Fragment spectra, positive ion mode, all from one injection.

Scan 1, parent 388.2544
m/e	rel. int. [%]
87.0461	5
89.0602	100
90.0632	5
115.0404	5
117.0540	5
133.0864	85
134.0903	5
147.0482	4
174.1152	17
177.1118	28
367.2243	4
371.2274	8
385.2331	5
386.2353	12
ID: Likely Octaethylene glycol, OCCOCCOCCOCCOCCOCCOCCOCCO (C16H34O9, [M+NH4]+). Likely class: Organooxygen compounds. Estimated probability 0.86. Eluted at 173 s.
Peak assignments: m/z 87.0461 C4H7O2+ | m/z 89.0602 C4H9O2+ from *CCOCCO | m/z 115.0404 C5H7O3+ | m/z 117.0540 C5H9O3+ | m/z 133.0864 C6H13O3+ from *CCOCCOCCO | m/z 174.1152 C8H16NO3+ | m/z 177.1118 C8H17O4+ from *CCOCCOCCOCCO | m/z 371.2274 C16H35O9+ (NH3 lost)
Candidates for C16H34O9 [M+NH4]+, with the chance of each: 86% Octaethylene glycol, OCCOCCOCCOCCOCCOCCOCCOCCO | 14% none of these

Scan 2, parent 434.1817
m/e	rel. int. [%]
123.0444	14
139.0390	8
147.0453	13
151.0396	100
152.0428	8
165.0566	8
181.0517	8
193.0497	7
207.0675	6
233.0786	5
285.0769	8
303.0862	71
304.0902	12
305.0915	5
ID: Best ion formula, uncertain: C22H28NO8+. Estimated probability 0.66. Eluted at 178 s.
Peak assignments: m/z 123.0444 C7H7O2+ | m/z 139.0390 C7H7O3+ | m/z 147.0453 C9H7O2+ | m/z 151.0396 C8H7O3+ | m/z 165.0566 C9H9O3+ | m/z 181.0517 C9H9O4+ | m/z 193.0497 C10H9O4+ | m/z 207.0675 C11H11O4+ | m/z 285.0769 C16H13O5+ | m/z 303.0862 C16H15O6+

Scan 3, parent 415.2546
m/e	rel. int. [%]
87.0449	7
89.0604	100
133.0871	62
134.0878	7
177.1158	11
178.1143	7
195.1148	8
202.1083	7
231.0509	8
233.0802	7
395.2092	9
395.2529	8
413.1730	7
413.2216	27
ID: Likely Nonaethylene glycol, OCCOCCOCCOCCOCCOCCOCCOCCOCCO (C18H38O10, [M+H]+). Estimated probability 0.82. Eluted at 182 s.
Peak assignments: m/z 87.0449 C4H7O2+ | m/z 89.0604 C4H9O2+ from *CCOCCO | m/z 133.0871 C6H13O3+ from *CCOCCOCCO
Candidates for C18H38O10 [M+H]+, with the chance of each: 82% Nonaethylene glycol, OCCOCCOCCOCCOCCOCCOCCOCCOCCO | 18% none of these

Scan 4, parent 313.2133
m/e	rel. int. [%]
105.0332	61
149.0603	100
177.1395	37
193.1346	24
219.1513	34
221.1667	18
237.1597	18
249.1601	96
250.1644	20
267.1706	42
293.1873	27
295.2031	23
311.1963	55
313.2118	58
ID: Best ion formula, uncertain: C16H29N2O4+. This ion alone may not settle the call. Estimated probability 0.55. Eluted at 183 s.
Peak assignments: m/z 105.0332 C7H5O+ | m/z 149.0603 C9H9O2+ | m/z 177.1395 C11H17N2+ | m/z 193.1346 C11H17N2O+ | m/z 219.1513 C13H19N2O+ (C3H10O3 lost) | m/z 221.1667 C13H21N2O+ (C3H8O3 lost) | m/z 237.1597 C13H21N2O2+ (C3H8O2 lost) | m/z 249.1601 C14H21N2O2+ (C2H8O2 lost) | m/z 267.1706 C14H23N2O3+ (C2H6O lost) | m/z 295.2031 C16H27N2O3+ (H2O lost) | m/z 313.2118 C16H29N2O4+ (precursor)

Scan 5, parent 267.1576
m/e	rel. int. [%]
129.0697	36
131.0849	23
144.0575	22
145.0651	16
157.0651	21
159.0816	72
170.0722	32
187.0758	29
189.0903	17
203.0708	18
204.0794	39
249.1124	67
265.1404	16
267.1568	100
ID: Best ion formula, uncertain: C13H24NaO4+. This scan alone may not settle the call. Eluted at 189 s.

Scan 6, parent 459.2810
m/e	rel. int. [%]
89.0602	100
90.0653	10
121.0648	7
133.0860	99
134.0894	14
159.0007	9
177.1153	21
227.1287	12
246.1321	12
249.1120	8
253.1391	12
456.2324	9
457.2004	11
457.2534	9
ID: Likely decaethylene glycol, OCCOCCOCCOCCOCCOCCOCCOCCOCCOCCO (C20H42O11, [M+H]+). Likely class: Organooxygen compounds. Estimated probability 0.79. Eluted at 189 s.
Peak assignments: m/z 89.0602 C4H9O2+ from *CCOCCO | m/z 121.0648 C8H9O+ | m/z 133.0860 C6H13O3+ from *CCOCCOCCO | m/z 177.1153 C8H17O4+ from *CCOCCOCCOCCO | m/z 227.1287 C12H19O4+ | m/z 249.1120 C14H17O4+
Candidates for C20H42O11 [M+H]+, with the chance of each: 79% decaethylene glycol, OCCOCCOCCOCCOCCOCCOCCOCCOCCOCCO | 21% none of these

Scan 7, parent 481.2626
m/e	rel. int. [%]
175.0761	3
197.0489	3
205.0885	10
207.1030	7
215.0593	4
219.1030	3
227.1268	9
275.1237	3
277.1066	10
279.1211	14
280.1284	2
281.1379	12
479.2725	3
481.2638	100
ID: Best ion formula, uncertain: C20H42NaO11+. This ion alone may not settle the call. Eluted at 191 s.

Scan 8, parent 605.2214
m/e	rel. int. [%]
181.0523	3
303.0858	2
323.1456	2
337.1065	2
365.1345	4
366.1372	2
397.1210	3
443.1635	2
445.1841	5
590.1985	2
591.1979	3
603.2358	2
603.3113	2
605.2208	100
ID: Tentatively Lyoniresinol 9'-glucoside, COc1cc(C2c3c(cc(OC)c(O)c3OC)CC(CO)C2COC2OC(CO)C(O)C(O)C2O)cc(OC)c1O or a related isomer (C28H38O13, [M+Na]+). This scan alone may not settle the call. Estimated probability 0.58. Eluted at 191 s.
Peak assignments: m/z 181.0523 C9H9O4+ | m/z 337.1065 C18H18NaO5+ | m/z 365.1345 C11H25O13+ | m/z 445.1841 C22H30NaO8+ | m/z 605.2208 C28H38NaO13+ (precursor)
Candidates for C28H38O13 [M+Na]+, with the chance of each: 58% Lyoniresinol 9'-glucoside, COc1cc(C2c3c(cc(OC)c(O)c3OC)CC(CO)C2COC2OC(CO)C(O)C(O)C2O)cc(OC)c1O | 7% Lyoniresinol 9-glucoside, COc1cc(C2c3c(cc(OC)c(O)c3OC)CC(COC3OC(CO)C(O)C(O)C3O)C2CO)cc(OC)c1O | 35% none of these

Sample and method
Source: Homo sapiens
Instrument: maXis
Clinical group: pregnant
Material: rectal swab
Method: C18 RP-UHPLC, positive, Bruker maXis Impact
Treatment: before probiotic supplement
Project: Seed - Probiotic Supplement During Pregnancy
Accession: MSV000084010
